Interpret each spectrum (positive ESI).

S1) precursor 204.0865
69.0442 3
72.0815 2
84.0449 27 C4H6NO+ (loss of C4H8O4)
95.0860 2
96.0449 3
97.0290 2
98.0604 5 C5H8NO+ (loss of C3H6O4)
102.0554 13 C4H8NO2+ (loss of C4H6O3)
116.0709 3
126.0551 23 C6H8NO2+ (loss of C2H6O3)
127.0391 2
138.0549 55 C7H8NO2+ (loss of CH6O3)
140.1069 10
144.0655 100 C6H10NO3+ (loss of C2H4O2)
158.1175 36
162.0760 7 C6H12NO4+ (loss of C2H2O)
168.0654 10 C8H10NO3+ (loss of 2 H2O)
172.0602 2
181.0106 3
186.0761 7 C8H12NO4+ (loss of H2O)
186.1125 3
204.0864 6 C8H14NO5+ (precursor)
Assignment: Likely formula C8H13NO5 ([M+H]+, ion C8H14NO5+). (p = 0.85). RT = 1.4 min.
Candidates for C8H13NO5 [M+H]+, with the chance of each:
  N2-Acetyl-aminoadipate, CC(=O)NC(CCCC(=O)O)C(=O)O, p=0.20
  not listed, p=0.80

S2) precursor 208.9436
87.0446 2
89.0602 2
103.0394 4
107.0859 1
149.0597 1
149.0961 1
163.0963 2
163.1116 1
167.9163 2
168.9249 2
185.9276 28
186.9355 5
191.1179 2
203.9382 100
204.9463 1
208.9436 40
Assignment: Likely inorganic or metal-containing ion. (p = 0.80). RT = 1.6 min

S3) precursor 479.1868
69.0413 2
81.0340 1
84.0449 4 C4H6NO+
96.0448 2
97.0288 1
98.0604 5 C5H8NO+
109.0286 1
126.0550 25 C6H8NO2+
127.0390 1
138.0549 100 C7H8NO2+
144.0654 22 C6H10NO3+
168.0654 40 C8H10NO3+
186.0759 39 C8H12NO4+
204.0865 63 C8H14NO5+
276.1079 3
Assignment: Likely (NAG)(NAM)-None, CC(=O)NC1C(OC2C(CO)OC(O)C(NC(C)=O)C2OC(C)C(=O)O)OC(CO)C(O)C1O or a close isomer (C19H32N2O13, [M+H-H2O]+). (p = 0.82). RT = 1.3 min.
Candidates, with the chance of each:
  (NAG)(NAM)-None, CC(=O)NC1C(OC2C(CO)OC(O)C(NC(C)=O)C2OC(C)C(=O)O)OC(CO)C(O)C1O as [M+H-H2O]+, p=0.48
  (NAG)(anNAM)-None, CC(=O)NC1C(OC2C3COC(O3)C(NC(C)=O)C2OC(C)C(=O)O)OC(CO)C(O)C1O as [M+H]+, p=0.07
  beta-MurNAc-(1->4)-GlcpNAc, CC(=O)NC1C(O)OC(CO)C(OC2OC(CO)C(O)C(OC(C)C(=O)O)C2NC(C)=O)C1O as [M+H-H2O]+, p=0.07
  CC(=O)NC1C(OC(=O)C(C)OC2C(O)C(CO)OC(O)C2NC(C)=O)OC(CO)C(O)C1O as [M+H-H2O]+, p=0.03
  not listed, p=0.35

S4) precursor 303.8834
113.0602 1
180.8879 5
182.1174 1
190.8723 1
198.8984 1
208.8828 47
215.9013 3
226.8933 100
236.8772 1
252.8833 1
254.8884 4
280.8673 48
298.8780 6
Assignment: Likely inorganic or metal-containing ion. (p = 0.80). RT = 1.3 min

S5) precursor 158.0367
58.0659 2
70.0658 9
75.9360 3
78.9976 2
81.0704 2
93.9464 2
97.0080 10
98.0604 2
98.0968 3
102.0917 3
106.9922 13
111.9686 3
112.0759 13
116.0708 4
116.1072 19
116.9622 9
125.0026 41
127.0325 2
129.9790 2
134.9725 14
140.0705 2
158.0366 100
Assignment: Formula: undetermined. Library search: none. RT = 1.6 min

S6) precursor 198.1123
82.0656 1
96.0812 29 C6H10N+ (loss of C4H6O3)
110.0604 1
110.0967 13 C7H12N+ (loss of C3H4O3)
124.0758 1
126.9556 4
138.0549 3 C7H8NO2+ (loss of C3H8O)
138.0914 3 C8H12NO+ (loss of C2H4O2)
140.0705 12 C7H10NO2+ (loss of C3H6O)
144.9660 4
151.9603 2
152.0704 2 C8H10NO2+ (loss of C2H6O)
152.1070 6 C9H14NO+ (loss of CH2O2)
156.9660 2
162.0913 1
166.0498 3
166.0863 2 C9H12NO2+ (loss of CH4O)
174.9847 15
180.0657 4
180.1018 44 C10H14NO2+ (loss of H2O)
181.0857 1
198.1124 100 C10H16NO3+ (precursor)
Assignment: Likely formula C10H15NO3 ([M+H]+, ion C10H16NO3+). (p = 0.75). RT = 1.5 min

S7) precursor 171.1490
55.0550 6 C4H7+ (loss of C5H12N2O)
69.0253 2
69.0705 4 C5H9+ (loss of C4H10N2O)
72.0450 20 C3H6NO+ (loss of C6H13N)
83.0497 2 C5H7O+ (loss of C4H12N2)
83.0860 13 C6H11+ (loss of C3H8N2O)
89.0714 37 C3H9N2O+ (loss of C6H10)
93.0703 3 C7H9+ (loss of C2H10N2O)
97.0653 3 C6H9O+ (loss of C3H10N2)
107.0858 3 C8H11+ (loss of CH8N2O)
111.0443 7
111.0806 4 C7H11O+ (loss of C2H8N2)
125.0598 4
125.0961 5 C8H13O+ (loss of CH6N2)
125.1073 2 C7H13N2+ (loss of C2H6O)
129.0660 2
135.0803 2
146.9609 3
147.9449 4
153.0545 2
153.0909 4
171.1490 100 C9H19N2O+ (precursor)
Assignment: Likely formula C9H18N2O ([M+H]+, ion C9H19N2O+). This scan alone may not settle the call. (p = 0.90). RT = 1.3 min

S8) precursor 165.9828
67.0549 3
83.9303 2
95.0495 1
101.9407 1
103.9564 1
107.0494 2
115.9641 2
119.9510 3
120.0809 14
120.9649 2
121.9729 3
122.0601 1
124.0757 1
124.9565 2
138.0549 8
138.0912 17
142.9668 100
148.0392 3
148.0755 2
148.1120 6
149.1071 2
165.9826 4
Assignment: Likely inorganic or metal-containing ion. (p = 0.80). RT = 1.3 min

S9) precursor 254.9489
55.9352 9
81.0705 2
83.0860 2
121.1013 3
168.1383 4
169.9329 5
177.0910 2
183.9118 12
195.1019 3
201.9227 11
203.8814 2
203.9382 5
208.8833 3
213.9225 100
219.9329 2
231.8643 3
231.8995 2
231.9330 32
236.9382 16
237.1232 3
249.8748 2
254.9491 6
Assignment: Likely inorganic or metal-containing ion. (p = 0.80). RT = 1.4 min

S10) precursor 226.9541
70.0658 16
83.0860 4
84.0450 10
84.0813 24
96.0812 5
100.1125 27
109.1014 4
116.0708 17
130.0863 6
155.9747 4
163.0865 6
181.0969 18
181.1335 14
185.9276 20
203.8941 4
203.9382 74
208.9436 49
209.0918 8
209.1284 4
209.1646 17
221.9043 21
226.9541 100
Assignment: Likely inorganic or metal-containing ion. This scan alone may not settle the call. (p = 0.78). RT = 1.5 min

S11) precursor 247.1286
55.0550 2
72.0814 99 C4H10N+ valine immonium
84.0449 39 C4H6NO+ (loss of C6H13NO4)
102.0554 2
104.0710 1
118.0864 100 C5H12NO2+ (loss of C5H7NO3)
130.0499 22 C5H8NO3+ (loss of C5H11NO2)
156.1018 5 C8H14NO2+ (loss of C2H5NO3)
184.0967 31 C9H14NO3+ (loss of CH5NO2)
229.1179 2
230.1021 24 C10H16NO5+ (loss of NH3)
247.1285 34 C10H19N2O5+ (precursor)
Assignment: Likely gamma-glutamylvaline, CC(C)C(NC(=O)CCC(N)C(=O)O)C(=O)O (C10H18N2O5, [M+H]+). Likely class: Carboxylic acids and derivatives. (p = 0.71). RT = 1.3 min.
Candidates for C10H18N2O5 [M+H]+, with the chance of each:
  gamma-glutamylvaline, CC(C)C(NC(=O)CCC(N)C(=O)O)C(=O)O, p=0.71
  2-amino-5-[[(1S)-1-carboxybutyl]amino]-5-oxopentanoic acid, CCCC(NC(=O)CCC(N)C(=O)O)C(=O)O, p=0.04
  not listed, p=0.25

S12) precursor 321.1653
72.0814 18 C4H10N+
84.0449 12 C4H6NO+
96.0448 2
98.0606 5 C5H8NO+
102.0554 2
103.0394 4 C4H7O3+
114.0554 2
118.0864 17 C5H12NO2+
126.0552 17 C6H8NO2+ (loss of C7H17NO5)
138.0549 100 C7H8NO2+ (loss of C6H17NO5)
144.0655 24 C6H10NO3+ (loss of C7H15NO4)
146.0809 2
168.0654 48 C8H10NO3+ (loss of C5H15NO4)
174.0761 12 C7H12NO4+ (loss of C6H13NO3)
184.0968 12 C9H14NO3+ (loss of C4H11NO4)
186.0761 55 C8H12NO4+ (loss of C5H13NO3)
188.0913 2
275.1273 2
276.1075 70 C11H18NO7+ (loss of C2H7N)
303.1564 2
304.1392 5 C13H22NO7+ (loss of NH3)
321.1646 8 C13H25N2O7+ (precursor)
Assignment: Likely formula C13H24N2O7 ([M+H]+, ion C13H25N2O7+). (p = 0.81). RT = 1.4 min

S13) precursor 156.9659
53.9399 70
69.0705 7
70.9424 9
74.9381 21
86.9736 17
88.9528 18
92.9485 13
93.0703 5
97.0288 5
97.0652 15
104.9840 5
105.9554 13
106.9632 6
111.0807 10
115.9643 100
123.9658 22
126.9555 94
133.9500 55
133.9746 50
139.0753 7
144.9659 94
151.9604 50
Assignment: Likely inorganic or metal-containing ion. (p = 0.80). RT = 1.4 min

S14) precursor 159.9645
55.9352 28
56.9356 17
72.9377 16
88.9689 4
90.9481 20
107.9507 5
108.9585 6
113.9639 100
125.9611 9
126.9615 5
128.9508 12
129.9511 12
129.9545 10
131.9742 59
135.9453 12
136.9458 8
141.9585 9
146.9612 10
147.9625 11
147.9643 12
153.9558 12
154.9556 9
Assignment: Likely inorganic or metal-containing ion. (p = 0.80). RT = 1.3 min

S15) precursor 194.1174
58.0659 11 C3H8N+ (loss of C8H8O2)
107.0494 1
135.0440 32 C8H7O2+ (loss of C3H9N)
170.9731 1
176.0708 1
176.1071 1
194.1174 100 C11H16NO2+ (precursor)
Assignment: Likely formula C11H16NO2 ([M]+, ion C11H16NO2+). (p = 0.88). RT = 1.4 min.
Candidates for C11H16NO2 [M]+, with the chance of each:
  (4-carboxyphenyl)methyl-trimethylazanium, C[N+](C)(C)Cc1ccc(C(=O)O)cc1, p=0.53
  (3-carboxyphenyl)methyl-trimethylazanium, C[N+](C)(C)Cc1cccc(C(=O)O)c1, p=0.06
  not listed, p=0.41

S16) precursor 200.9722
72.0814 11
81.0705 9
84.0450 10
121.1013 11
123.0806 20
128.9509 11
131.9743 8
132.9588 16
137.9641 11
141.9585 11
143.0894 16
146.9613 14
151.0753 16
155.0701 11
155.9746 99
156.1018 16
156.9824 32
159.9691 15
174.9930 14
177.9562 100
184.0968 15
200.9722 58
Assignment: Likely inorganic or metal-containing ion. This scan alone may not settle the call. (p = 0.78). RT = 1.3 min

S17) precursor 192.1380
58.0659 11 C3H8N+ (loss of C9H10O)
94.0655 3 C6H8N+ (loss of C6H10O)
99.0080 2
104.0498 1
105.0702 6 C8H9+ (loss of C4H9NO)
109.9033 1
113.9638 1
119.0494 2 C8H7O+ (loss of C4H11N)
123.9644 1
132.0444 1
133.0648 47 C9H9O+ (loss of C3H9N)
145.9241 1
146.0599 7
150.0549 3
150.9295 1
151.9766 4
164.0704 2
168.9400 5
174.0549 5
174.0910 2
186.9355 2
192.1381 100 C12H18NO+ (precursor)
Assignment: Tentatively (4-acetylphenyl)methyl-trimethylazanium, CC(=O)c1ccc(C[N+](C)(C)C)cc1 (C12H18NO, [M]+). This scan alone may not settle the call. (p = 0.70). RT = 1.4 min.
Candidates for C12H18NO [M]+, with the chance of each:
  (4-acetylphenyl)methyl-trimethylazanium, CC(=O)c1ccc(C[N+](C)(C)C)cc1, p=0.70
  not listed, p=0.30

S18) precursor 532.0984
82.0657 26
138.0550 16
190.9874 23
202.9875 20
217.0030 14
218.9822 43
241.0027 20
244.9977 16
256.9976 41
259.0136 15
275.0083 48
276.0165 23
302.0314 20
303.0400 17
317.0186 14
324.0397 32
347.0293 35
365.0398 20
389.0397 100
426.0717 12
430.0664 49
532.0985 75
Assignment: Low-mass fragments fit 138.0550 C7H8NO2+, 82.0657 C5H8N+. Formula: undetermined. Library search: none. RT = 1.4 min

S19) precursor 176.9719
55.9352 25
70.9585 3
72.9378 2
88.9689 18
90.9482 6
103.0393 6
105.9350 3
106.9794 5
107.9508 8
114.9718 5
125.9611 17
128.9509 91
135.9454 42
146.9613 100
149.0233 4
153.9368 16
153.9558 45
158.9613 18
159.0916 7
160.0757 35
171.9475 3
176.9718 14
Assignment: Likely inorganic or metal-containing ion. (p = 0.80). RT = 1.6 min

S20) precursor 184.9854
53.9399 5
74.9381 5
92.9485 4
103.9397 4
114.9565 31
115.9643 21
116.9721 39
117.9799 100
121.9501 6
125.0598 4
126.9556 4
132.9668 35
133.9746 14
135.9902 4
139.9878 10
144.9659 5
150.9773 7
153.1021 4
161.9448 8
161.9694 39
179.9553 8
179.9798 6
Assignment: Likely inorganic or metal-containing ion. (p = 0.80). RT = 1.3 min

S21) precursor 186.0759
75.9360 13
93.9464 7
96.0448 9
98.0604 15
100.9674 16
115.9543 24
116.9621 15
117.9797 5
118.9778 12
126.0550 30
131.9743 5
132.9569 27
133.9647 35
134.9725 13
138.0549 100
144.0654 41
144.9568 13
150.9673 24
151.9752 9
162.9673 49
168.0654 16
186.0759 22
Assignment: Likely formula C8H11NO4 ([M+H]+, ion C8H12NO4+). Some main peaks are unassigned, so the spectrum may be mixed. RT = 1.4 min

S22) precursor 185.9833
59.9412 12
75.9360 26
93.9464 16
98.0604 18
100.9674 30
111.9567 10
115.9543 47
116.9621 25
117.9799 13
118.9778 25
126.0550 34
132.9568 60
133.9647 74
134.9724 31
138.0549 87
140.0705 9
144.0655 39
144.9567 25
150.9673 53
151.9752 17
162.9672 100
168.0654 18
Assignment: Likely inorganic or metal-containing ion. (p = 0.80). RT = 1.3 min

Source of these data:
Source given for the study: environmental samples
Sample: extract: PPL solid-phase extraction; method: laboratory 9; material: algae extract
Dataset: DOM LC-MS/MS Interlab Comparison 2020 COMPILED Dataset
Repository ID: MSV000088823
